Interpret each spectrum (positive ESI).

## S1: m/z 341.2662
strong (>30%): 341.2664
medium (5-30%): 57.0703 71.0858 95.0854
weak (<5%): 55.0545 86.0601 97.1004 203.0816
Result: [M+Na]+ of C18H38O4; probably Triethylene Glycol Monododecyl Ether, CCCCCCCCCCCCOCCOCCOCCO or a near isomer. Class: Organooxygen compounds. This ion alone may not settle the call. Retention 431 s.

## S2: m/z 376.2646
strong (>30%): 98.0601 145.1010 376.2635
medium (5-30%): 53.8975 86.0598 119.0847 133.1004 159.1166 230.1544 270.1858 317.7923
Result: Low-mass fragments fit 159.1166 C12H15+, 145.1010 C11H13+, 98.0601 C5H8NO+, 86.0598 C4H8NO+. Ranked ion formulas (unconfirmed): C26H34NO+ (score 0.27, explains 70%). Retention 435 s.

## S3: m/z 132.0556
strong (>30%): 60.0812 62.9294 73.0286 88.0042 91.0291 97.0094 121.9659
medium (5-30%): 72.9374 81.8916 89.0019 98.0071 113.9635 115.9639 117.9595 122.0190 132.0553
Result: Low-mass fragments fit 91.0291 C5H3N2+. Retention 437 s.

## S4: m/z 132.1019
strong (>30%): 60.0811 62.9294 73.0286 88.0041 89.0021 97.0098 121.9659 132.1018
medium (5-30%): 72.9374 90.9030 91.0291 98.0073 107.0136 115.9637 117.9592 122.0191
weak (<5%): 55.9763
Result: Precursor loses C3H9N to 73.0286. Fragments: 73.0286 C3H5O2+, 60.0811 C3H10N+. Composition C6H14NO2+; not identified further. Much of the strong signal is not assigned to this ion. Retention 440 s.

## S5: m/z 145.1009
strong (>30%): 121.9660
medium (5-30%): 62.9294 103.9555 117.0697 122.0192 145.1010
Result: Precursor loses C2H4 to 117.0697. Composition C11H13+; not identified further. A better scan would help confirm this. Much of the strong signal is not assigned to this ion. Retention 441 s.

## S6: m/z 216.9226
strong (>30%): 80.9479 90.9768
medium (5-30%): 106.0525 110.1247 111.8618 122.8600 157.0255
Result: Likely salt cluster ion: C2H2O4ClNa4+. Retention 442 s.

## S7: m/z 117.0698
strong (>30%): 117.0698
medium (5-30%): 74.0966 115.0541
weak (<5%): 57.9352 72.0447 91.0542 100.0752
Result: Composition C9H9+; not identified further. Retention 442 s.

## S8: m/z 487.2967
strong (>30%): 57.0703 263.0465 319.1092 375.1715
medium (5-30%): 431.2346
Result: Precursor loses C4H8 to 431.2346. Assigned ions: 375.1715 C21H28O4P+, 319.1092 C17H20O4P+, 263.0465 C13H12O4P+. Tentatively CC(C)(C)c1cc2c(c(C(C)(C)C)c1)OP(=O)(O)Oc1c(cc(C(C)(C)C)cc1C(C)(C)C)C2 (C29H43O4P, [M+H]+). Class: Organic phosphoric acids and derivatives. Retention 443 s.
Structure candidates for C29H43O4P [M+H]+, most likely first: CC(C)(C)c1cc2c(c(C(C)(C)C)c1)OP(=O)(O)Oc1c(cc(C(C)(C)C)cc1C(C)(C)C)C2, p=54%; CC(C)(C)c1ccc2c(C(C)(C)C)c1Cc1c(C(C)(C)C)ccc(c1C(C)(C)C)OP(=O)(O)O2, p=4%; COP1(=O)Oc2c(cc(C(C)(C)C)cc2C(C)(C)C)-c2cc(C(C)(C)C)cc(C(C)(C)C)c2O1, p=4%; CC(C)(C)c1cc2c(c(C(C)(C)C)c1)Cc1c(cc(C(C)(C)C)cc1C(C)(C)C)OP(=O)(O)O2, p=4%; something else, p=34%

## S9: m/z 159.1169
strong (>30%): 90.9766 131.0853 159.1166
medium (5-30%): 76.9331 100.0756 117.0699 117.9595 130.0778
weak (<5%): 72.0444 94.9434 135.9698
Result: Precursor loses C2H4 to 131.0853. Composition C12H15+; not identified further. A better scan would help confirm this. Much of the strong signal is not assigned to this ion. Retention 446 s.

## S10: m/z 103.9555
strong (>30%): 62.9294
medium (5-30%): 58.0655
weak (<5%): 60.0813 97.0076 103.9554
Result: Reads as inorganic or metal-containing ion. A better scan would help confirm this. Retention 447 s.

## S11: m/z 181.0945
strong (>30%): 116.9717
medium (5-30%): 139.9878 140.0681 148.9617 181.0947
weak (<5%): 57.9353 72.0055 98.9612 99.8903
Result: Best ion formula, uncertain: C7H14N2NaO2+. Much of the strong signal is not assigned to this ion. Retention 451 s.

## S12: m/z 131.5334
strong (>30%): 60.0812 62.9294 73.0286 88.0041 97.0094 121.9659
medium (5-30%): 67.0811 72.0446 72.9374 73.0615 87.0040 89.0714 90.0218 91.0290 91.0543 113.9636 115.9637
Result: Not annotated. Retention 452 s.

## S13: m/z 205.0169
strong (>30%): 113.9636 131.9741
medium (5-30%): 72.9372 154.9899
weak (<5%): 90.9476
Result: Reads as inorganic or metal-containing ion. Retention 453 s.

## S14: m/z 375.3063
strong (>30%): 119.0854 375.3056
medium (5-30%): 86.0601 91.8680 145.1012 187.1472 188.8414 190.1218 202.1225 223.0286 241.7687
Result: Best ion formula, uncertain: C28H39+. A better scan would help confirm this. Retention 454 s.

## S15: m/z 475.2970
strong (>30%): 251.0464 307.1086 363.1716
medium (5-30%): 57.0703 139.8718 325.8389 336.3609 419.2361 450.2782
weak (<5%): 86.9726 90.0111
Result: Fragment formulas: 363.1716 C20H28O4P+, 307.1086 C16H20O4P+, 251.0464 C12H12O4P+. Tentatively bis(2,4-ditert-butylphenyl) hydrogen phosphate, CC(C)(C)c1ccc(OP(=O)(O)Oc2ccc(C(C)(C)C)cc2C(C)(C)C)c(C(C)(C)C)c1 (C28H43O4P, [M+H]+). Class: Organic phosphoric acids and derivatives. Retention 459 s.
Structure candidates for C28H43O4P [M+H]+, most likely first: bis(2,4-ditert-butylphenyl) hydrogen phosphate, CC(C)(C)c1ccc(OP(=O)(O)Oc2ccc(C(C)(C)C)cc2C(C)(C)C)c(C(C)(C)C)c1, p=58%; something else, p=42%

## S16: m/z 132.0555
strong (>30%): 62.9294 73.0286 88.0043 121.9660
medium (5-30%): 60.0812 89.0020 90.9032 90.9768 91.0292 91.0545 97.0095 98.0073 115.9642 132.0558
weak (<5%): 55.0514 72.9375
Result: Low-mass fragments fit 91.0545 C7H7+, 91.0292 C5H3N2+. Retention 460 s.

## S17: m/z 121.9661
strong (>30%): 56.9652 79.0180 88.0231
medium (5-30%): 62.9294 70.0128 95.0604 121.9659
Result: No confident match or formula. Retention 462 s.

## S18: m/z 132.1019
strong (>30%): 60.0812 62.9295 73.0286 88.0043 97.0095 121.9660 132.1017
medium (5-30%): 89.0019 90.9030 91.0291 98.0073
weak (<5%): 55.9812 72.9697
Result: Precursor loses C3H9N to 73.0286. Main product ions: 73.0286 C3H5O2+, 60.0812 C3H10N+. C6H14NO2+; most likely C6H14NO2 as [M]+. No structure assigned. Much of the strong signal is not assigned to this ion. Retention 462 s.

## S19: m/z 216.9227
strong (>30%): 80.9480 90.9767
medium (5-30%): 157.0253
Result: Likely salt cluster ion: C2H2O4ClNa4+. Retention 464 s.

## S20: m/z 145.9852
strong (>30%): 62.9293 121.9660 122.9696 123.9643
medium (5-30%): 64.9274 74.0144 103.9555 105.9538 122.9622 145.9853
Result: Reads as inorganic or metal-containing ion. Retention 469 s.

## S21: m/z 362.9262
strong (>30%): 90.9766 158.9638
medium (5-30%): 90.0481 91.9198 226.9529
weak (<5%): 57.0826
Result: Likely salt cluster ion: C5H5O10Na6+. Retention 470 s.

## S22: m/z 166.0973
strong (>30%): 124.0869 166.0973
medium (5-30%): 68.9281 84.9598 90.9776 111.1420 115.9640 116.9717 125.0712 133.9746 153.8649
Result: Precursor loses C2H2O to 124.0869. C8H12N3O+; most likely C8H11N3O as [M+H]+. No structure assigned. A better scan would help confirm this. Retention 471 s.

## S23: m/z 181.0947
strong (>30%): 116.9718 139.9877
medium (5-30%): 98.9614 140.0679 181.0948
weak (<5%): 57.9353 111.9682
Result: Best ion formula, uncertain: C7H14N2NaO2+. Much of the strong signal is not assigned to this ion. Retention 473 s.

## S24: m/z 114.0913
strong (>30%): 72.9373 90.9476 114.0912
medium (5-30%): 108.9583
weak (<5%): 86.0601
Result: Best ion formula, uncertain: C6H12NO+. Much of the strong signal is not assigned to this ion. Retention 475 s.

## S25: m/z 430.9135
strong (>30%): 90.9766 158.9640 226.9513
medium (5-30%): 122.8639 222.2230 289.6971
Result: Likely salt cluster ion: C6H6O12Na7+. Retention 479 s.

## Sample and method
Source given for the study: environmental samples
Instrument: Q Exactive
Method: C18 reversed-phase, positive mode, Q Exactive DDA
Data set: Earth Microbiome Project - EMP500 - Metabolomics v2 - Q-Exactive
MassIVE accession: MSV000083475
